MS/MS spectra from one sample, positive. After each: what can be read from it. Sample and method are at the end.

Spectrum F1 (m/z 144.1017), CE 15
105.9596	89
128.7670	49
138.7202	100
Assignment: Tentative composition C7H14NO2+. Another ion of the same compound would help confirm this. Much of the strong signal is not assigned to this ion. The spectrum may be mixed. It comes off at 9.5 min.

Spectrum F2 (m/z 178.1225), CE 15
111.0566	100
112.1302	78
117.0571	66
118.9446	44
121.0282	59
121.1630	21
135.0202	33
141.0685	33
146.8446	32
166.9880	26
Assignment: Tentative composition C11H16NO+. Much of the strong signal is not assigned to this ion. It comes off at 10.4 min.

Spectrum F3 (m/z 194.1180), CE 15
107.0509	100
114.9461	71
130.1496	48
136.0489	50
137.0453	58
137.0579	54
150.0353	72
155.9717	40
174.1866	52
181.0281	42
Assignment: Not annotated. It comes off at 10.7 min.

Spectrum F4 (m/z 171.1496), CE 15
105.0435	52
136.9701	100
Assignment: Tentative composition C9H19N2O+. This scan alone may not settle the call. Much of the strong signal is not assigned to this ion. It comes off at 10.9 min.

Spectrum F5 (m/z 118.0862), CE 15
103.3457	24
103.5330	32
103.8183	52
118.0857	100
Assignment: Tentative composition C5H12NO2+. Possibly formed in the source. Much of the strong signal is not assigned to this ion. It comes off at 11.0 min.

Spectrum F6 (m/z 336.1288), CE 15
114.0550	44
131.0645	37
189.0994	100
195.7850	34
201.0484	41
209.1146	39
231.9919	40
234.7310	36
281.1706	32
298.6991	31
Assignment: Not annotated. It comes off at 11.2 min.

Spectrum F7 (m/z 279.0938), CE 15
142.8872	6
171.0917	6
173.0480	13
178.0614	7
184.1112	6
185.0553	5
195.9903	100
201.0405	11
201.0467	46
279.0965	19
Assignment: The ion is C18H16OP+. This scan alone may not settle the call. Much of the strong signal is not assigned to this ion. It comes off at 11.2 min.

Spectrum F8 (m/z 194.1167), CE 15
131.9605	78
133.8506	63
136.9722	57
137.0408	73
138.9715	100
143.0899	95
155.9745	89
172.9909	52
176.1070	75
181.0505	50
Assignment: Tentative composition C11H16NO2+. Much of the strong signal is not assigned to this ion. It comes off at 11.3 min.

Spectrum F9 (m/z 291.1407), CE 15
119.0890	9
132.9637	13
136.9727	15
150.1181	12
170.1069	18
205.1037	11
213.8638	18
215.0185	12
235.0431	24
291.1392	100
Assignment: Not annotated. It comes off at 11.4 min.

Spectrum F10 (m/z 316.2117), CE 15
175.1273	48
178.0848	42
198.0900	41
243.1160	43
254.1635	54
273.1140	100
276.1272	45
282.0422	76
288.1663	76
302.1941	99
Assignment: No annotation. It comes off at 11.4 min.

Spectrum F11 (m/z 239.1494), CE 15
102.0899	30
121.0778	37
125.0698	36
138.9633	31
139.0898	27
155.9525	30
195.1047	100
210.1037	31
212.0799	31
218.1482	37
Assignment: No annotation. It comes off at 11.5 min.

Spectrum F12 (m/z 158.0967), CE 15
115.0542	24	C9H7+
117.0557	2
129.0689	3	C10H9+
140.0491	3
142.0624	3
142.0659	7	C10H8N+
143.0731	39	C10H9N+•
144.0790	3
156.0819	6
158.0966	100	C11H12N+ precursor
Assignment: Ion C11H12N+, likely [M+H]+ of C11H11N; structure open. It comes off at 11.5 min.

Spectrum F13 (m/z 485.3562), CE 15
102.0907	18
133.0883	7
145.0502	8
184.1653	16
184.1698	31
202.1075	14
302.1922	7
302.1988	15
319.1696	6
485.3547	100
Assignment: No confident match or formula. It comes off at 11.5 min.

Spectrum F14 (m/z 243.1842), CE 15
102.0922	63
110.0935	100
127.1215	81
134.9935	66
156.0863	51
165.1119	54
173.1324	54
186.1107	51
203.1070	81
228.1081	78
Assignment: No annotation. It comes off at 11.5 min.

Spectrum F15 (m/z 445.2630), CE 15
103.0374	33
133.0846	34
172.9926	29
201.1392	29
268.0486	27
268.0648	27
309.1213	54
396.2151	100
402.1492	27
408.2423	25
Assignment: Not annotated. It comes off at 11.8 min.

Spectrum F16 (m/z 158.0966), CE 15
110.9786	2
115.0543	19	C9H7+
116.0576	2
116.0645	2
140.0507	3
142.0662	6	C10H8N+
143.0737	22	C10H9N+•
144.0776	3
156.0812	3
158.0968	100	C11H12N+ precursor
Assignment: Ion C11H12N+, likely [M+H]+ of C11H11N; structure open. It comes off at 11.8 min.

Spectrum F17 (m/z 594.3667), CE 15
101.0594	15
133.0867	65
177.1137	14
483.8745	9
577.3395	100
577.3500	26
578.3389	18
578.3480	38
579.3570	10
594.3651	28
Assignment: Unassigned. It comes off at 11.8 min.

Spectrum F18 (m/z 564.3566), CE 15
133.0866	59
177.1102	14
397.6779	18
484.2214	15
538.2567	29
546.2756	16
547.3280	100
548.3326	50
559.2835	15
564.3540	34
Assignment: Tentative composition C24H54NO13+. It comes off at 11.8 min.

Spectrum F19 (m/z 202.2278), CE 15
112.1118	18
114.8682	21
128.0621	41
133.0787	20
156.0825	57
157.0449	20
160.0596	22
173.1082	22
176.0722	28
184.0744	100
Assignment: Unknown. It comes off at 11.9 min.

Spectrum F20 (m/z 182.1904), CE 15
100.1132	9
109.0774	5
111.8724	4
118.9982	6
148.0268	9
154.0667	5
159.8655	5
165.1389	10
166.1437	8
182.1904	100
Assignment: Not annotated. It comes off at 12.0 min.

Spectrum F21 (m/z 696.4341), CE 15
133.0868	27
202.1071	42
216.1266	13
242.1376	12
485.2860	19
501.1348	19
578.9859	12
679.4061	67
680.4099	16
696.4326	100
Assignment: No confident match or formula. It comes off at 12.0 min.

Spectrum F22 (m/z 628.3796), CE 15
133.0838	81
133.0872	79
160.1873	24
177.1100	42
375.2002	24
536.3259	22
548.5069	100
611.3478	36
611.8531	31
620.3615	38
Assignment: No annotation. It comes off at 12.0 min.

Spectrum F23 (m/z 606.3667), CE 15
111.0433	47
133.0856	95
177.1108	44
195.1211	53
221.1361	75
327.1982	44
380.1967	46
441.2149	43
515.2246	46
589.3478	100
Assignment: Tentative composition C26H56NO14+. This spectrum alone may not be enough to confirm it. It comes off at 12.0 min.

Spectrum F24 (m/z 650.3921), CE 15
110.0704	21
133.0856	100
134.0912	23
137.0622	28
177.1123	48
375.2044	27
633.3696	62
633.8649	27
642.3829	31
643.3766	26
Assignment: Neutral losses: NH3 to 633.3696. The spectrum may be mixed. It comes off at 12.0 min.

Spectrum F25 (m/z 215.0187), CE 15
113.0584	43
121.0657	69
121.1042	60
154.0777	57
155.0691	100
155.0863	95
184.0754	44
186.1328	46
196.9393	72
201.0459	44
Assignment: Unknown. It comes off at 12.1 min.

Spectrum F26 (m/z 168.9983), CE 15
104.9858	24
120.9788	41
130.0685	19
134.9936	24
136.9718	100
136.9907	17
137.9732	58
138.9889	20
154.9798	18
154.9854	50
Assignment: Neutral losses: CH2O to 138.9889, CH4O to 136.9718. It comes off at 12.1 min.

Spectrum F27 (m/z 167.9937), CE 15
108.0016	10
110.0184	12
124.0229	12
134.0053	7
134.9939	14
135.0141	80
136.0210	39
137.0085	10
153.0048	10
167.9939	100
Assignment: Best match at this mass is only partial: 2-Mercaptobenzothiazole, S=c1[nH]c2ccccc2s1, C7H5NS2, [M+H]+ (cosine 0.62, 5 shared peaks). It comes off at 12.3 min.

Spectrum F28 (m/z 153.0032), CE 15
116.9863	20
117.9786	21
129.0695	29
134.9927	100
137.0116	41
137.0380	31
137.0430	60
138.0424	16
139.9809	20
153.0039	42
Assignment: Tentative composition C4H9O2S2+. The spectrum may be mixed. It comes off at 12.4 min.

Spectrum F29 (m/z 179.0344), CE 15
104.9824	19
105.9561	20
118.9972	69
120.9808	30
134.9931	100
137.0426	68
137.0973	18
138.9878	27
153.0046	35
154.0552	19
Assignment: No annotation. It comes off at 12.6 min.

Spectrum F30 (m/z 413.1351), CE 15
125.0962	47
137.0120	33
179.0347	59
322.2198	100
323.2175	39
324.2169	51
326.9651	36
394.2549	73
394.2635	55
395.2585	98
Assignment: Not annotated. It comes off at 12.6 min.

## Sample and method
MS platform: Waters SYNAPT G2-S
